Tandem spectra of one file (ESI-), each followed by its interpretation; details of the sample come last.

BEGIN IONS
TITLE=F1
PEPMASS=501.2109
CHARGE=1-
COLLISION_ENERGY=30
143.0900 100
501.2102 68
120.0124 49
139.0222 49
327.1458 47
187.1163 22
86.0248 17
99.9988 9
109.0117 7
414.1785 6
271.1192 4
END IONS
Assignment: Candidate ion formulas, none certain: C23H37N2O6S2-, score 0.15. It comes off at 9.9 min.

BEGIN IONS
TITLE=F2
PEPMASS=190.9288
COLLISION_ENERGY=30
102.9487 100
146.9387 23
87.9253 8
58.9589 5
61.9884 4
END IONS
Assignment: Reads as inorganic or metal-containing ion. (p = 0.80). It comes off at 10.3 min.

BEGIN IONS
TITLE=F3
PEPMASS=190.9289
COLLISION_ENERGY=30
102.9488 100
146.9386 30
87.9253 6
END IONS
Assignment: Reads as inorganic or metal-containing ion. (p = 0.80). It comes off at 9.5 min.

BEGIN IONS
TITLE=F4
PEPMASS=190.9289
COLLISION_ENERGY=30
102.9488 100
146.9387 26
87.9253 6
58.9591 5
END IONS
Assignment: Reads as inorganic or metal-containing ion. (p = 0.80). It comes off at 10.8 min.

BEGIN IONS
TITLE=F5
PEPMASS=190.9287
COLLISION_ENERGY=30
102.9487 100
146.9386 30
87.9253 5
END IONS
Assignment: Reads as inorganic or metal-containing ion. (p = 0.80). It comes off at 10.6 min.

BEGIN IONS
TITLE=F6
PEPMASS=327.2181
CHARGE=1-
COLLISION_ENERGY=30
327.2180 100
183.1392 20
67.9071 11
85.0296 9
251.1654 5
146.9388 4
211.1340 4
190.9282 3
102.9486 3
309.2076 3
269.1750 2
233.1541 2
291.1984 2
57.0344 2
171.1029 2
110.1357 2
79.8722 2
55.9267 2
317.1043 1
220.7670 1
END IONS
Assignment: Tentatively the lipid FA 18:2;O3 (C18H32O5, [M-H]-). (p = 0.51). It comes off at 11.0 min.
Fragment ions: 327.2180 C18H31O5- (precursor); 309.2076 C18H29O4-; 269.1750 C15H25O4-; 251.1654 C15H23O3-; 233.1541 C15H21O2-; 211.1340 C12H19O3-; 183.1392 C11H19O2-; 171.1029 C9H15O3-; 85.0296 C4H5O2-; 57.0344 C3H5O-

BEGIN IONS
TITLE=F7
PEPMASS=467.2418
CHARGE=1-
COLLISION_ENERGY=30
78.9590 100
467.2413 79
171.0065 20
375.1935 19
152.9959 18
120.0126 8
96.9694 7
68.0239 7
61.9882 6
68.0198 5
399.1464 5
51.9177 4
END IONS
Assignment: C21H40O9P-; most likely C21H41O9P as [M-H]-. No structure assigned. (p = 0.70). It comes off at 10.9 min.
Fragment ions: 467.2413 C21H40O9P- (precursor); 375.1935 C18H32O6P-; 171.0065 C3H8O6P-; 152.9959 C3H6O5P-; 96.9694 H2O4P-; 78.9590 O3P-

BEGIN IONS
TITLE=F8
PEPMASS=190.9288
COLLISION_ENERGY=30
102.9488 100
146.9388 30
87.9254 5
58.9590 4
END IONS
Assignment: Reads as inorganic or metal-containing ion. (p = 0.80). It comes off at 9.8 min.

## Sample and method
Instrument: Thermo Scientific Q Exactive Plus
